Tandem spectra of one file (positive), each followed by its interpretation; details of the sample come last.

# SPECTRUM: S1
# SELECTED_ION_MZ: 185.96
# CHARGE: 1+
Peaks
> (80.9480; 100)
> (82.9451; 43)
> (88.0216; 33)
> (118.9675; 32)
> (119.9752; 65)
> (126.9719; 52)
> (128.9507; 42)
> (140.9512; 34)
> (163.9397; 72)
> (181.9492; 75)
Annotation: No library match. No formula scored well. It comes off at 0.6 min.

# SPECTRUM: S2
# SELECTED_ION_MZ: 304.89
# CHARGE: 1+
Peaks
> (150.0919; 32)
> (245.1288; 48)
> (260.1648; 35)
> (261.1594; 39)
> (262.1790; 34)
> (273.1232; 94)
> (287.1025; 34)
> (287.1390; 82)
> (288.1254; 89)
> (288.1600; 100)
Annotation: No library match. No formula scored well. It comes off at 0.6 min.

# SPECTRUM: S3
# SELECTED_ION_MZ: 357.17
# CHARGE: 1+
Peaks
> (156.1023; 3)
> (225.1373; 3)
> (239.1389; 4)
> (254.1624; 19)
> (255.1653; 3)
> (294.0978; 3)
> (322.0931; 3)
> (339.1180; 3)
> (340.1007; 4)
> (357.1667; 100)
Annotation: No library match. No formula scored well. Low-mass fragments fit 156.1023 C8H14NO2+. It comes off at 0.7 min.

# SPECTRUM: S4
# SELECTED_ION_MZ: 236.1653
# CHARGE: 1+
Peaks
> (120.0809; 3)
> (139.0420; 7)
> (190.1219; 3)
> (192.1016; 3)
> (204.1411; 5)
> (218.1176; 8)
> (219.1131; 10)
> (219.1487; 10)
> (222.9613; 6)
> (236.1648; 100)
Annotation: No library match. No formula scored well. Low-mass fragments fit 120.0809 C8H10N+. Commonly read as 120.0809 (phenylalanine immonium), though other structures fit. It comes off at 0.7 min.

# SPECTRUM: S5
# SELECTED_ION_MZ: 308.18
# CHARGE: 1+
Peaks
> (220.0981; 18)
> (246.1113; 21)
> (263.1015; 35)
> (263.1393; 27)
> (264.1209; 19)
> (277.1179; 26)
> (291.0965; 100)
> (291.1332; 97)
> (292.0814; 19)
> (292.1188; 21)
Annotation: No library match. No formula scored well. It comes off at 0.7 min.

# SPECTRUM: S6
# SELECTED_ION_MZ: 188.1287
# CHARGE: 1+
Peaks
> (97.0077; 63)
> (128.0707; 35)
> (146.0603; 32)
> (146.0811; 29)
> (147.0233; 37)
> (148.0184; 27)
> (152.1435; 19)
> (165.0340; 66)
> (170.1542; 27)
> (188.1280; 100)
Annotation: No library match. No formula scored well. Low-mass fragments fit 146.0811 C6H12NO3+. It comes off at 0.7 min.

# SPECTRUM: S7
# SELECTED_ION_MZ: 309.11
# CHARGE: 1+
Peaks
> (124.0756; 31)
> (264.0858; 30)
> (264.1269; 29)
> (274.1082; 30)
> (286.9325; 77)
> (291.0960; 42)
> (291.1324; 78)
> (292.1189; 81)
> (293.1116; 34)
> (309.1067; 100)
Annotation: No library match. No formula scored well. It comes off at 0.7 min.

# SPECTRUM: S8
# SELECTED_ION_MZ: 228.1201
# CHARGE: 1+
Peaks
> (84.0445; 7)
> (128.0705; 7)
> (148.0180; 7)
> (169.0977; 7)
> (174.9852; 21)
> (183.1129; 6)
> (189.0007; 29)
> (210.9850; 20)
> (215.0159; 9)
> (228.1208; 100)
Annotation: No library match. No formula scored well. It comes off at 0.9 min.

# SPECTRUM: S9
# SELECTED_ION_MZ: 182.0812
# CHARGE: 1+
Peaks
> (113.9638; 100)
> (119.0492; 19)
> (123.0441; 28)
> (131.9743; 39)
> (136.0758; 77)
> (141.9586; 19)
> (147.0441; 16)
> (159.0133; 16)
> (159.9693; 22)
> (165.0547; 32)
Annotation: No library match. No formula scored well. It comes off at 0.9 min.

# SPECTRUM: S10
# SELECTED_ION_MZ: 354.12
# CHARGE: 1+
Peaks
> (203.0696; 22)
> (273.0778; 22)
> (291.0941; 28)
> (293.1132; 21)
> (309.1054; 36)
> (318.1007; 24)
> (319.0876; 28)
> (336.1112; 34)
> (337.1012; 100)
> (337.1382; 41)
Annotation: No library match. No formula scored well. It comes off at 1.1 min.

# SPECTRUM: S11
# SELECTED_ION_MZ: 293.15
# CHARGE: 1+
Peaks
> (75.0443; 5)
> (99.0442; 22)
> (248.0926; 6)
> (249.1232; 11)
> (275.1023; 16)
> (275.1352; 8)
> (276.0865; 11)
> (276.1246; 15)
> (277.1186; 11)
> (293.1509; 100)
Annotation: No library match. No formula scored well. Low-mass fragments fit 75.0443 C3H7O2+. It comes off at 1.1 min.

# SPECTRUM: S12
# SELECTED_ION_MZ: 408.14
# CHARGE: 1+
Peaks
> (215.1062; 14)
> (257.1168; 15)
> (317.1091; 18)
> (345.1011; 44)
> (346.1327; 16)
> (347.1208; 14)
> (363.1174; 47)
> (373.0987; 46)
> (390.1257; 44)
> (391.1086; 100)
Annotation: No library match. No formula scored well. It comes off at 1.2 min.

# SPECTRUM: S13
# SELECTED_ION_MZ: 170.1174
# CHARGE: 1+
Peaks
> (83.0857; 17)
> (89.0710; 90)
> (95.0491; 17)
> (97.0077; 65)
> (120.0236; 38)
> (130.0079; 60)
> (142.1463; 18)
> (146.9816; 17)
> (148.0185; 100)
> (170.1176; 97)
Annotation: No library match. No formula scored well. Low-mass fragments fit 83.0857 C6H11+. It comes off at 1.8 min.

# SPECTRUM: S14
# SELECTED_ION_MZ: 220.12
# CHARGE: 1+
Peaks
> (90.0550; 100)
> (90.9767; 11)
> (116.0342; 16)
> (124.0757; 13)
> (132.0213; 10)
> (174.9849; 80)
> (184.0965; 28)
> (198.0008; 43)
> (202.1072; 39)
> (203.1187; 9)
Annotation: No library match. No formula scored well. Low-mass fragments fit 90.0550 C3H8NO2+. It comes off at 1.9 min.

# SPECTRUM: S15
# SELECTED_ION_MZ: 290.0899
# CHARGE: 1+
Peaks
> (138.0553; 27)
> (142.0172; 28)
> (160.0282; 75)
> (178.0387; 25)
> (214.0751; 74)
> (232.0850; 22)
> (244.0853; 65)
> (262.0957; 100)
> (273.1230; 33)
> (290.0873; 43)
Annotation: Likely metal adduct ion. (p = 0.71). It comes off at 1.9 min.

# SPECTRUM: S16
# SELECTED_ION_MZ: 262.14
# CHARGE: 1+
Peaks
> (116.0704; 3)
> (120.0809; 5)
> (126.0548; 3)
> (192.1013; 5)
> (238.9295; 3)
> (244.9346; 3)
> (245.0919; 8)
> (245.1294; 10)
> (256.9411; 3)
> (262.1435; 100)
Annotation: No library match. No formula scored well. Low-mass fragments fit 120.0809 C8H10N+, 116.0704 C5H10NO2+. Commonly read as 120.0809 (phenylalanine immonium), though other structures fit. It comes off at 1.9 min.

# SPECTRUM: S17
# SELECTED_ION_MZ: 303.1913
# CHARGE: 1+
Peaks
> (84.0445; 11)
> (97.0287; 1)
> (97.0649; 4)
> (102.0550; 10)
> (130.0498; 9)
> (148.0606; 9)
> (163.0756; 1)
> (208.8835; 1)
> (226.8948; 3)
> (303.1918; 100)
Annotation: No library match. No formula scored well. Low-mass fragments fit 130.0498 C5H8NO3+, 102.0550 C4H8NO2+, 84.0445 C4H6NO+. Commonly read as 84.0445 (glutamate or glutamine fragment), though other structures fit. It comes off at 1.9 min.

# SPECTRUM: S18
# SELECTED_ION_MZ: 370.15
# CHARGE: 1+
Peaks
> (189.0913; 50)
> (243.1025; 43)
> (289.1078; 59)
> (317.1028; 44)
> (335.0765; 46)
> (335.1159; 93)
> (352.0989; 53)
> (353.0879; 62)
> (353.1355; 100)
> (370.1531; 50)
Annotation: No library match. No formula scored well. It comes off at 2.1 min.

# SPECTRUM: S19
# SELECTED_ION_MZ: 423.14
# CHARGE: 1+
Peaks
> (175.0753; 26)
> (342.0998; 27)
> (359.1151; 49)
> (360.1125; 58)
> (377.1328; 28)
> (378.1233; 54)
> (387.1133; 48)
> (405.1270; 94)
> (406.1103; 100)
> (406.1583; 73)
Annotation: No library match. No formula scored well. It comes off at 2.2 min.

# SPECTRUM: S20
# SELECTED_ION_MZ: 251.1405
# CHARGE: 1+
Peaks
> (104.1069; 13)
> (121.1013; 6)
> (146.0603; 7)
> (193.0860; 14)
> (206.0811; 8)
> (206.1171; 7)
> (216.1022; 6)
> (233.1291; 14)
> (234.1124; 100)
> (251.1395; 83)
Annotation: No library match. No formula scored well. Low-mass fragments fit 121.1013 C9H13+, 104.1069 C5H14NO+. It comes off at 2.2 min.

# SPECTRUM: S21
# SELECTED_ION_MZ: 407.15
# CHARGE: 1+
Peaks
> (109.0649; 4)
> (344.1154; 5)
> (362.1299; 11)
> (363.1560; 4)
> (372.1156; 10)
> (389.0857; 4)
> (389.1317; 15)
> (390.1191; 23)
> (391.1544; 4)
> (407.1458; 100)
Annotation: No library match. No formula scored well. It comes off at 2.3 min.

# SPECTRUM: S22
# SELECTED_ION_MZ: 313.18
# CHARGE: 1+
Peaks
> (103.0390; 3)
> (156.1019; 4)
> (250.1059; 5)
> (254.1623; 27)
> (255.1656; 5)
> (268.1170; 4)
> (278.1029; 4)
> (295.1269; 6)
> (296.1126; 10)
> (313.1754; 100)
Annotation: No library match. No formula scored well. Low-mass fragments fit 103.0390 C4H7O3+. It comes off at 2.3 min.

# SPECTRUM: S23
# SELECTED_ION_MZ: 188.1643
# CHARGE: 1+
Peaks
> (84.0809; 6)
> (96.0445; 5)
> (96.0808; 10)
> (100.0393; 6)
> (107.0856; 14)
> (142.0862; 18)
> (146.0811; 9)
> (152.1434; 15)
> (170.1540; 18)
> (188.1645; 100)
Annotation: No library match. No formula scored well. Low-mass fragments fit 84.0809 C5H10N+. Commonly read as 84.0809 (lysine or pipecolate immonium), though other structures fit. It comes off at 2.4 min.

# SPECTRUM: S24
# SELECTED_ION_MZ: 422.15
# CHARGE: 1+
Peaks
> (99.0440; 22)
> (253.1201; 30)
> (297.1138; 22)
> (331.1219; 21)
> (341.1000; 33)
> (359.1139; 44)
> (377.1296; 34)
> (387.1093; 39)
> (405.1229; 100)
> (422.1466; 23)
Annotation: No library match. No formula scored well. It comes off at 2.5 min.

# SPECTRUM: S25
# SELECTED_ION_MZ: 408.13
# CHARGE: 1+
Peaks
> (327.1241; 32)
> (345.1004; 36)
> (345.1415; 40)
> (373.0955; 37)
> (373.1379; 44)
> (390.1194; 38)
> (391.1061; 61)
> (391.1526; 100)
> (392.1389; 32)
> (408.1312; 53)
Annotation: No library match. No formula scored well. It comes off at 2.7 min.

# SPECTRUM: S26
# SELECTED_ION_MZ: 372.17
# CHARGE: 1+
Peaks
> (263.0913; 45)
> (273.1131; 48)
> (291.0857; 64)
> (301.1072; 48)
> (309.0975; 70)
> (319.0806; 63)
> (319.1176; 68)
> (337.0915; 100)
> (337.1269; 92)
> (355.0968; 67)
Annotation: Likely metal adduct ion. (p = 0.80). It comes off at 2.7 min.

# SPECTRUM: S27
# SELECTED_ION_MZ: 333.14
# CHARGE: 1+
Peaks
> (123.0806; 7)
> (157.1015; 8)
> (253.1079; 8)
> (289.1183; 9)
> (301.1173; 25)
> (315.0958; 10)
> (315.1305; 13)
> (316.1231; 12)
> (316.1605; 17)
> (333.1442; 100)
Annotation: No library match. No formula scored well. It comes off at 2.8 min.

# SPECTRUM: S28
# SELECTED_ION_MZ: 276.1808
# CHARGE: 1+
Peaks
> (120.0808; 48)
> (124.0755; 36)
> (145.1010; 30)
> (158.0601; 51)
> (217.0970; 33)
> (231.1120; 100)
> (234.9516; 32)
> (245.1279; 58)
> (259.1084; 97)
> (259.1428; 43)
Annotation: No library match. No formula scored well. It comes off at 2.8 min.

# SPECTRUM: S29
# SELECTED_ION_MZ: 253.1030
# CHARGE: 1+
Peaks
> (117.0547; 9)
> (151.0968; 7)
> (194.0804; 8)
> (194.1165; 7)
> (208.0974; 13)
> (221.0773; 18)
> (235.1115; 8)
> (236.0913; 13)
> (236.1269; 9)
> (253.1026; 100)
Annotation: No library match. No formula scored well. Low-mass fragments fit 117.0547 C5H9O3+. It comes off at 2.8 min.

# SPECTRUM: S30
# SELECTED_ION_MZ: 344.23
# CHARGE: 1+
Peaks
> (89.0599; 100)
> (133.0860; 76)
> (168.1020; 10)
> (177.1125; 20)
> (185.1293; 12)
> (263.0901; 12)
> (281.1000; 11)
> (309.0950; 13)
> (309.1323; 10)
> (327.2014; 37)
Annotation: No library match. No formula scored well. Low-mass fragments fit 89.0599 C4H9O2+. Commonly read as 89.0599 (polyethylene glycol unit), though other structures fit. It comes off at 2.9 min.

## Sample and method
Source given for the study: environmental samples
Mass spectrometer: Q Exactive
Preparation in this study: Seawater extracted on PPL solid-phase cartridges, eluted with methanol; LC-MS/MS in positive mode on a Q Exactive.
Material: seawater dissolved organic matter
Extract: PPL solid-phase extraction
Method: positive mode
Dataset: Marine DOM Hawaii K-Bay Survey
